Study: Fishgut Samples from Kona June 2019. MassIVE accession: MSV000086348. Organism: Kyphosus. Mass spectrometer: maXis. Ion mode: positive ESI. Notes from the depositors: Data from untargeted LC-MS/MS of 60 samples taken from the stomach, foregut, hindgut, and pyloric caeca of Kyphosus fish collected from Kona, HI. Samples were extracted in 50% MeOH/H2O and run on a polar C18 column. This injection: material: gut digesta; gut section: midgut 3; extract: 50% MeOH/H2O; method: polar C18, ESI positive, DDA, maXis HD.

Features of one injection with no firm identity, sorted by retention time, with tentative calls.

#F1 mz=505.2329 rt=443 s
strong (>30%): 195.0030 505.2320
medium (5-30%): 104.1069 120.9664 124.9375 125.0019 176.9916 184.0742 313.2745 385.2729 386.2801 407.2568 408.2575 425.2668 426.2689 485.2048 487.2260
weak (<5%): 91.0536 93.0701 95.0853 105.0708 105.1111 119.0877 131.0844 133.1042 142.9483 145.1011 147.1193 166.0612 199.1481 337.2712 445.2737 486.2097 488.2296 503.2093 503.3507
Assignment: Mass differences fit HPO3 to 425.2668, H3PO4 to 407.2568. Low-mass fragments fit 145.1011 C11H13+, 105.0708 C8H9+, 104.1069 C5H14NO+, 95.0853 C7H11+, 93.0701 C7H9+. Commonly read as 104.1069 (choline), though other structures fit. No formula scored well. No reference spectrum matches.

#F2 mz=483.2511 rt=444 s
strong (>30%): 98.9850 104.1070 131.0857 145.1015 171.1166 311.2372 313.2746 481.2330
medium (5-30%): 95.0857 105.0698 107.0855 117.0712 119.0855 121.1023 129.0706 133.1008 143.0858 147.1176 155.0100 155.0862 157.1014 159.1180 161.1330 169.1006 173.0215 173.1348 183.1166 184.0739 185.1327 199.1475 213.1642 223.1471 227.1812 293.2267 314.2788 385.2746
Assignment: A weak lead: LPA 22:6, C25H39O7P, [M+H]+. A better scan would help confirm this. Estimated probability 0.59.
Peaks: 95.0857 = C7H11+; 98.9850 = H4O4P+; 105.0698 = C8H9+; 107.0855 = C8H11+; 119.0855 = C9H11+; 121.1023 = C9H13+; 129.0706 = C10H9+; 131.0857 = C10H11+; 133.1008 = C10H13+; 143.0858 = C11H11+; 145.1015 = C11H13+; 147.1176 = C11H15+; 155.0100 = C3H8O5P+; 155.0862 = C12H11+; 157.1014 = C12H13+; 159.1180 = C12H15+; 161.1330 = C12H17+; 169.1006 = C13H13+; 171.1166 = C13H15+; 173.0215 = C3H10O6P+; 183.1166 = C14H15+; 184.0739 = C9H12O4+•; 185.1327 = C14H17+; 213.1642 = C16H21+; 223.1471 = C10H24O3P+; 293.2267 = C22H29+; 311.2372 = C22H31O+; 313.2746 = C19H37O3+; 385.2746 = C25H37O3+ (loss of H3PO4)

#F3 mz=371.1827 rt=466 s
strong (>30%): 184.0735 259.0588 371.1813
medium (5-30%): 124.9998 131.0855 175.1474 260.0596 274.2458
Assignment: Low-mass fragments fit 131.0855 C10H11+. Ranked ion formulas (unconfirmed): C15H32O8P+ (score 0.20, explains 76%). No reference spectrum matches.

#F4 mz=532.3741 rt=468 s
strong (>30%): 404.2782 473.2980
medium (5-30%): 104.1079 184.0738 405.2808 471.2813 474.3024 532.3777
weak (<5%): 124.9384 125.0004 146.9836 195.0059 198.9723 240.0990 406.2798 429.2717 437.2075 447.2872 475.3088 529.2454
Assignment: Ion formula C26H56NNaO6P+; adduct and structure open. A better scan would help confirm this.

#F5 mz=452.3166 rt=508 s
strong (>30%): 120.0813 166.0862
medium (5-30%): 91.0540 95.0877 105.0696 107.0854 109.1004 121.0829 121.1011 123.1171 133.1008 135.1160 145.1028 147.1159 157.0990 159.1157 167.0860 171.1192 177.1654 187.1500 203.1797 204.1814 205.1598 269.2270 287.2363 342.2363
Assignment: A weak lead: FA 20:4 amide of phenylalanine, C29H41NO3, [M+H]+. Estimated probability 0.65.
Peaks: 91.0540 = C7H7+; 105.0696 = C8H9+; 107.0854 = C8H11+; 120.0813 = C8H10N+; 121.1011 = C9H13+; 123.1171 = C9H15+; 133.1008 = C10H13+; 166.0862 = C9H12NO2+; 167.0860 = C13H11+; 203.1797 = C15H23+; 205.1598 = C14H21O+; 269.2270 = C20H29+; 287.2363 = C20H31O+

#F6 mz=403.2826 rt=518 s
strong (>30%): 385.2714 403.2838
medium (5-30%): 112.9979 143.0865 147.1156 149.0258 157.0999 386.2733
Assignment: Mass differences fit H2O to 385.2714. Low-mass fragments fit 143.0865 C11H11+. Ranked ion formulas (unconfirmed): C23H40NaO4+ (score 0.19, explains 62%); C20H39N2O6+ (score 0.09, explains 69%). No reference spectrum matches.

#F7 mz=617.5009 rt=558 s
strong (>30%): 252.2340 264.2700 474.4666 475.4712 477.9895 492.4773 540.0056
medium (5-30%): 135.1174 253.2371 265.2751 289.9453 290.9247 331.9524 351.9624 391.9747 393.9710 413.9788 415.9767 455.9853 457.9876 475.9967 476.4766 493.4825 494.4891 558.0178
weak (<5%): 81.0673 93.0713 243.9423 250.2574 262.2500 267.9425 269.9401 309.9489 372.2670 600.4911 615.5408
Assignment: Best ion formula, uncertain: C34H70N2O5P+. Estimated probability 0.87.
Peaks: 135.1174 = C10H15+; 252.2340 = C16H30NO+; 264.2700 = C18H34N+; 474.4666 = C32H60NO+; 492.4773 = C32H62NO2+

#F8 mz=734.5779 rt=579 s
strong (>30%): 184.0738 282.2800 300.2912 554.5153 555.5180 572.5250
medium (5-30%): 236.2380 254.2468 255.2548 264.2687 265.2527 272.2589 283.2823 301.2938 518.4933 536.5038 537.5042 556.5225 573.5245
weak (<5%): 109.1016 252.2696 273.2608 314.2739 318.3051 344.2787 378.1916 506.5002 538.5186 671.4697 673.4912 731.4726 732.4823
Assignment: Mass differences fit C6H10O5 to 572.5250, C6H12O6 to 554.5153. No formula scored well. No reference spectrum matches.

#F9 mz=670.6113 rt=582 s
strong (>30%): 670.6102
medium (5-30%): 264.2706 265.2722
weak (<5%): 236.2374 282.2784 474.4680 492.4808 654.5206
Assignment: Ion formula C42H81NNaO3+; adduct and structure open. Another ion of the same compound would help confirm this.

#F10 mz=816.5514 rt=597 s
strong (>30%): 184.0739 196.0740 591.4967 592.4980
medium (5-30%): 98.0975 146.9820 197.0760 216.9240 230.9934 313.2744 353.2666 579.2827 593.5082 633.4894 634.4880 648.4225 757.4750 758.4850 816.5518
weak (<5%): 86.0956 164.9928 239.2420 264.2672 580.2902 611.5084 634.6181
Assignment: Best ion formula, uncertain: C45H80NNaO8P+. Estimated probability 0.59.
Peaks: 98.0975 = C6H12N+; 146.9820 = C2H5NaO4P+; 264.2672 = C16H35NNa+; 313.2744 = C19H37O3+; 353.2666 = C19H38NaO4+; 816.5518 = precursor

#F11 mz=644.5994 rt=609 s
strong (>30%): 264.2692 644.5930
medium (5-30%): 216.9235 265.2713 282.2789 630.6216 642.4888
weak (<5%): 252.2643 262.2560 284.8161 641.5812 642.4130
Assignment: Ranked ion formulas (unconfirmed): C42H78NO3+ (score 0.43, explains 40%). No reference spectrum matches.

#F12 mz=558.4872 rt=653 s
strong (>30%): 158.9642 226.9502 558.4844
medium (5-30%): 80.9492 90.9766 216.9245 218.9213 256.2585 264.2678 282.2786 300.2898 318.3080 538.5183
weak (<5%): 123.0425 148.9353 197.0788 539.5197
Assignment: Best ion formula, uncertain: C34H65NNaO3+. Another ion of the same compound would help confirm this.

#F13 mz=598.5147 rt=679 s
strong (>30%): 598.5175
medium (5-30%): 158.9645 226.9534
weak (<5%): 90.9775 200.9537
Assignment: Ion formula C37H69NNaO3+; adduct and structure open. Another ion of the same compound would help confirm this.
